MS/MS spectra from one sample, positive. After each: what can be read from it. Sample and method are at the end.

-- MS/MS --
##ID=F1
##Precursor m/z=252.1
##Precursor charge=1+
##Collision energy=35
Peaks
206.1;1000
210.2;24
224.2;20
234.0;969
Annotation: Ion formula probably C12H14NO5+. The call may need more than this one scan. Eluted at 1361 s.

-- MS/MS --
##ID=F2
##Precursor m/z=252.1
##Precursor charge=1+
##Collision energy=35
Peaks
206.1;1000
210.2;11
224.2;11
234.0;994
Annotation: Ion formula probably C12H14NO5+. The call may need more than this one scan. Eluted at 1363 s.

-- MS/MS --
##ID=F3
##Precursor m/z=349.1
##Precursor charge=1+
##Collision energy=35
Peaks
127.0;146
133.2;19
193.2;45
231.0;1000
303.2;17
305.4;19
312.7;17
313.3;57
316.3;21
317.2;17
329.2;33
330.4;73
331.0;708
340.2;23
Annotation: Ion formula probably C15H25O9+. The call may need more than this one scan. Eluted at 1366 s.

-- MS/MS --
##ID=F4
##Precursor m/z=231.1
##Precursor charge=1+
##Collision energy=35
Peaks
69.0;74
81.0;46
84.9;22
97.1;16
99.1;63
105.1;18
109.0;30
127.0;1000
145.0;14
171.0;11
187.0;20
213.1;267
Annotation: Ion formula probably C9H11O7+. The call may need more than this one scan. Eluted at 1368 s.

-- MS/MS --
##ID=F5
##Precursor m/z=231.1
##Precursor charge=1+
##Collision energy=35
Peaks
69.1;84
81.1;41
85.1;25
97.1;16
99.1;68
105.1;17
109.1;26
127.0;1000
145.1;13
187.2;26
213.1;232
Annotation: Ion formula probably C9H11O7+. The call may need more than this one scan. Eluted at 1371 s.

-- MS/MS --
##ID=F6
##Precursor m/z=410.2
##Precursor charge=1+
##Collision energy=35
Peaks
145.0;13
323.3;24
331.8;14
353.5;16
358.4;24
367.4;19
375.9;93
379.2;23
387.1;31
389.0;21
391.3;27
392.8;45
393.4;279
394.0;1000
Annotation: Ion formula probably C17H32NO10+. The call may need more than this one scan. Eluted at 1379 s.

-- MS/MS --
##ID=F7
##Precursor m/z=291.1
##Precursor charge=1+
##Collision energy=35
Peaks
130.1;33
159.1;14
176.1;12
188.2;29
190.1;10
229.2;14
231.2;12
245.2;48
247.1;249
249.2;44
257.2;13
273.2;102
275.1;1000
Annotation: Ion formula probably C14H15N2O5+. The call may need more than this one scan. Eluted at 1425 s.

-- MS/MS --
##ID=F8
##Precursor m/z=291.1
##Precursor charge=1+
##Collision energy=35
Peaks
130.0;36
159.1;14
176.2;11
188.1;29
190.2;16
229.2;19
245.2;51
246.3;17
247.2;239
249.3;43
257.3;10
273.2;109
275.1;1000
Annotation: Ion formula probably C14H15N2O5+. The call may need more than this one scan. Eluted at 1427 s.

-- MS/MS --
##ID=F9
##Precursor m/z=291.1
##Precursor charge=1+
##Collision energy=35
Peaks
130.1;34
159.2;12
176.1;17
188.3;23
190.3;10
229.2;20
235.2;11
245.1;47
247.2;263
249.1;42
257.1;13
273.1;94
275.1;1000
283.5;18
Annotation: Ion formula probably C14H15N2O5+. The call may need more than this one scan. Eluted at 1429 s.

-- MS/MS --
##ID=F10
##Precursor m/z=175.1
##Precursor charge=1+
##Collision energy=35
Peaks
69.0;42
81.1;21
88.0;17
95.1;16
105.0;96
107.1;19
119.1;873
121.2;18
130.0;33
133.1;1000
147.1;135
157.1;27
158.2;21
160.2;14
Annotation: Ion formula probably C13H19+. The call may need more than this one scan. Eluted at 1437 s.

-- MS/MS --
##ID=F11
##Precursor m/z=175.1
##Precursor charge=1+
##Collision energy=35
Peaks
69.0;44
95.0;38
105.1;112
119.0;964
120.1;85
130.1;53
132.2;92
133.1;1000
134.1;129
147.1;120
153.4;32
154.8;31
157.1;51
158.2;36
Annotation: Ion formula probably C13H19+. The call may need more than this one scan. Eluted at 1439 s.

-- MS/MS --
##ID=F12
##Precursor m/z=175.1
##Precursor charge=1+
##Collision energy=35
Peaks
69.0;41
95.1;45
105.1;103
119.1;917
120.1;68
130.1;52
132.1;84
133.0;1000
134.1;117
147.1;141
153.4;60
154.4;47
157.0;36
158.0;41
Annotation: Ion formula probably C13H19+. The call may need more than this one scan. Eluted at 1441 s.

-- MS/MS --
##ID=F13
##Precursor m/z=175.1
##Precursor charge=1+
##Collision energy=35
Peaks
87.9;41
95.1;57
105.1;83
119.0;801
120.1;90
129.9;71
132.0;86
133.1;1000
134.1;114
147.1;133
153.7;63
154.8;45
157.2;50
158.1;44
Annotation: Ion formula probably C13H19+. The call may need more than this one scan. Eluted at 1443 s.

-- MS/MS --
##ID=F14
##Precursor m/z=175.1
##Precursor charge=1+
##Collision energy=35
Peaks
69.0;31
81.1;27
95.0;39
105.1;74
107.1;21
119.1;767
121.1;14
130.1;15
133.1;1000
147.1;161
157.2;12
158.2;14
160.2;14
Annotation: Ion formula probably C13H19+. The call may need more than this one scan. Eluted at 1446 s.

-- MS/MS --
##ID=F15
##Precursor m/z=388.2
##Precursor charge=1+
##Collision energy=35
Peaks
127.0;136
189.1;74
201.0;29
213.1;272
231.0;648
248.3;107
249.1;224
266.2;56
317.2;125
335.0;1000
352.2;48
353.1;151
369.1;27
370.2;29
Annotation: Ion formula probably C17H26NO9+. The call may need more than this one scan. Eluted at 1447 s.

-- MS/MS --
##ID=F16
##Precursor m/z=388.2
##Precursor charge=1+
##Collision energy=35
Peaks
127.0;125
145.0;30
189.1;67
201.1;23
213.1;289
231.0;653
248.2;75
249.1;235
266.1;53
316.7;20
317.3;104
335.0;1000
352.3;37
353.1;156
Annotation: Ion formula probably C17H26NO9+. The call may need more than this one scan. Eluted at 1448 s.

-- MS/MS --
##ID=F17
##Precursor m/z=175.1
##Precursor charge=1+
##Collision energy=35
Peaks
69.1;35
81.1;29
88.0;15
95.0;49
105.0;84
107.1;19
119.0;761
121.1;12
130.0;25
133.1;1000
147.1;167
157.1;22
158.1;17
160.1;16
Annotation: Ion formula probably C13H19+. The call may need more than this one scan. Eluted at 1451 s.

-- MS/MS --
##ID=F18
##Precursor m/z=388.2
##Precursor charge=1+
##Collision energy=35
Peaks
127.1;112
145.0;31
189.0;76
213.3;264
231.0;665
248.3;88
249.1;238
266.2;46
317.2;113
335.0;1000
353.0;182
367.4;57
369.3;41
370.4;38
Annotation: Ion formula probably C17H26NO9+. The call may need more than this one scan. Eluted at 1452 s.

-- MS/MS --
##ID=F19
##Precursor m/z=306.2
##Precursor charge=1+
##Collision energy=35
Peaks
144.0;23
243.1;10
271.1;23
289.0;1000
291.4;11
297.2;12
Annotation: Ion formula probably C14H28NO6+. The call may need more than this one scan. Eluted at 1454 s.

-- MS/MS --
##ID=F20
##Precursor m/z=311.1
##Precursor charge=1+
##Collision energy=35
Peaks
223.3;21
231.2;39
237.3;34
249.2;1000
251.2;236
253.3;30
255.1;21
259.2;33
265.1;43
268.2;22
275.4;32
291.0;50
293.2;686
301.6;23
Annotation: Ion formula probably C14H24NaO6+. The call may need more than this one scan. Eluted at 1458 s.

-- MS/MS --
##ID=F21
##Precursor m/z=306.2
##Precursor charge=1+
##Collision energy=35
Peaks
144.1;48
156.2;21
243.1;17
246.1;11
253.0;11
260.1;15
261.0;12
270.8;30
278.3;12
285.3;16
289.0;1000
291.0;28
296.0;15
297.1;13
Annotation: Ion formula probably C14H28NO6+. The call may need more than this one scan. Eluted at 1459 s.

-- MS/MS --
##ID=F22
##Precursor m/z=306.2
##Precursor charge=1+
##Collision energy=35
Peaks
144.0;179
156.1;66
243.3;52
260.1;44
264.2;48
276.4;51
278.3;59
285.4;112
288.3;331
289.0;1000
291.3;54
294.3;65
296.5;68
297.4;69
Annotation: Ion formula probably C14H28NO6+. The call may need more than this one scan. Eluted at 1461 s.

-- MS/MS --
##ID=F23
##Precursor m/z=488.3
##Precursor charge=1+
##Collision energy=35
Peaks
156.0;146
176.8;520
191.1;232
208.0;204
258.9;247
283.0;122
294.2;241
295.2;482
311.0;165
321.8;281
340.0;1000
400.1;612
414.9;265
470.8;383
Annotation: Ion formula probably C21H38N5O8+. The call may need more than this one scan. Eluted at 1481 s.

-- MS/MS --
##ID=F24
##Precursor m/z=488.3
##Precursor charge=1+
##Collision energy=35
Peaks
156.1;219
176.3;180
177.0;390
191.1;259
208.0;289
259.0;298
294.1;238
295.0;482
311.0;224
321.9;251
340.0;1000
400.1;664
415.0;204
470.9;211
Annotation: Ion formula probably C21H38N5O8+. The call may need more than this one scan. Eluted at 1482 s.

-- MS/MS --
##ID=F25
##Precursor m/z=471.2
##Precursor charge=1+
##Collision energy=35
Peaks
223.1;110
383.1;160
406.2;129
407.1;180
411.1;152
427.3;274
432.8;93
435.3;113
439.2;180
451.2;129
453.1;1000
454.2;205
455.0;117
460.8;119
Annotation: Ion formula probably C24H39O7S+. The call may need more than this one scan. Eluted at 1485 s.

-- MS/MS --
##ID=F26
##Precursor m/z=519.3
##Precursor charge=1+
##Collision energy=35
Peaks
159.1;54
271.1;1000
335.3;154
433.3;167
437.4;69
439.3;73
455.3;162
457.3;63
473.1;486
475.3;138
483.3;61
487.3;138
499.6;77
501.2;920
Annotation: Ion formula probably C30H47O7+. The call may need more than this one scan. Eluted at 1540 s.

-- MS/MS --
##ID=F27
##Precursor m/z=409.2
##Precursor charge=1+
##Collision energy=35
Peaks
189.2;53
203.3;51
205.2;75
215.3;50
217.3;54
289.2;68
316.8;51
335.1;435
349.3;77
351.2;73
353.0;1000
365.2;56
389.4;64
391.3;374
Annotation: Ion formula probably C19H29N4O6+. The call may need more than this one scan. Eluted at 1542 s.

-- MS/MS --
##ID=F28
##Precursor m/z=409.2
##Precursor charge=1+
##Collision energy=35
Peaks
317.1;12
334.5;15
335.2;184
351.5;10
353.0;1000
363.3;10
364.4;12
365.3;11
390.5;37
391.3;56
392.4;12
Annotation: Ion formula probably C19H29N4O6+. The call may need more than this one scan. Eluted at 1546 s.

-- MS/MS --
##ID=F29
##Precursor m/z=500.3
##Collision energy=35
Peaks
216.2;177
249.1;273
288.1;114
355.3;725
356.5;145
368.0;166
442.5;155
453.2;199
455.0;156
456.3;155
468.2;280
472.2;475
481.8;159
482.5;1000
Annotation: Ion formula probably C22H38N5O8+. The call may need more than this one scan. Eluted at 1604 s.

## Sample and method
Listed for the study as a whole: Medicago truncatula, blank sample
Mass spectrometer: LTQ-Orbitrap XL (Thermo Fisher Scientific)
This injection: treatment: 18O-labeled; tissue: shoot; cultivar: Jemalong A17; organism: Medicago truncatula
Study: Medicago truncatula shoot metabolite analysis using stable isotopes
